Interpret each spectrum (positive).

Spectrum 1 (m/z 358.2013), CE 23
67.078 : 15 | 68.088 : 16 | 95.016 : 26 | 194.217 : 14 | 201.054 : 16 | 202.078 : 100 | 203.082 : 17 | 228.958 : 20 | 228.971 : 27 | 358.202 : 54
Ion formula C21H28NO4+; adduct and structure open. A better scan would help confirm this. Eluted at 19.2 min.

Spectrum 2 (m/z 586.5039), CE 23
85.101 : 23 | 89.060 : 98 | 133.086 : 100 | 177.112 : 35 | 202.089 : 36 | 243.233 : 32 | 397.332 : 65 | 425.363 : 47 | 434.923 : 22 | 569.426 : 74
Best ion formula, uncertain: C34H68NO6+. Eluted at 19.2 min.
Peaks:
- m/z 425.363 C26H49O4+ (loss of C8H19NO2)
- m/z 397.332 C24H45O4+ (loss of C10H23NO2)
- m/z 243.233 C15H31O2+
- m/z 85.101 C6H13+

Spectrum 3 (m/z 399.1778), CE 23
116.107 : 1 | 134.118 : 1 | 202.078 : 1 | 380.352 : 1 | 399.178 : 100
Best ion formula, uncertain: C21H28NaO6+. This ion alone may not settle the call. Eluted at 19.1 min.

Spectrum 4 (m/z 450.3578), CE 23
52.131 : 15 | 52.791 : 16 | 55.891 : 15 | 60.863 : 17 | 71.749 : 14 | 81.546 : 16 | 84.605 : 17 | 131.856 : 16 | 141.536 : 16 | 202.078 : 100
Best ion formula, uncertain: C27H48NO4+. Much of the strong signal is not assigned to this ion. Eluted at 19.1 min.

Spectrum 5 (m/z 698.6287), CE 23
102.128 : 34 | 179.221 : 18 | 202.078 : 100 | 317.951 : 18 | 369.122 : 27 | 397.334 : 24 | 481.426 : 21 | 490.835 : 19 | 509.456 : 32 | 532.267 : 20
Best ion formula, uncertain: C42H84NO6+. Eluted at 19.2 min.

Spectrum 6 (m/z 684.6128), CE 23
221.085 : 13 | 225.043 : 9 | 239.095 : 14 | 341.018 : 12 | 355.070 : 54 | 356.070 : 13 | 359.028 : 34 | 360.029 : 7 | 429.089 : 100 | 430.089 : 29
Likely siloxane background ion. The spectrum may be mixed. Eluted at 19.2 min.

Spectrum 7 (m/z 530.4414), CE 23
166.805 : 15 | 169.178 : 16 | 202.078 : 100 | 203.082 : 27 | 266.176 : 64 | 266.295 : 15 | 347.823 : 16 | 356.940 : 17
Best ion formula, uncertain: C30H60NO6+. A better scan would help confirm this. Eluted at 19.1 min.

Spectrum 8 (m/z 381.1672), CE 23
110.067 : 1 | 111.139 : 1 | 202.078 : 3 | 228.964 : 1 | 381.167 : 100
Best ion formula, uncertain: C21H26NaO5+. This ion alone may not settle the call. Eluted at 19.1 min.
Peaks:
- m/z 381.167 C21H26NaO5+ (precursor)
- m/z 202.078 C16H10+•

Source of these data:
Organism: Homo sapiens
Acquired on: Thermo Orbitrap Exploris 240
Material: cultured fibroblast cells
Treatment: HCMV infection (TB40/E-GFP)
Time: 48 hours post infection
Strain: HFF-hTERT fibroblasts
This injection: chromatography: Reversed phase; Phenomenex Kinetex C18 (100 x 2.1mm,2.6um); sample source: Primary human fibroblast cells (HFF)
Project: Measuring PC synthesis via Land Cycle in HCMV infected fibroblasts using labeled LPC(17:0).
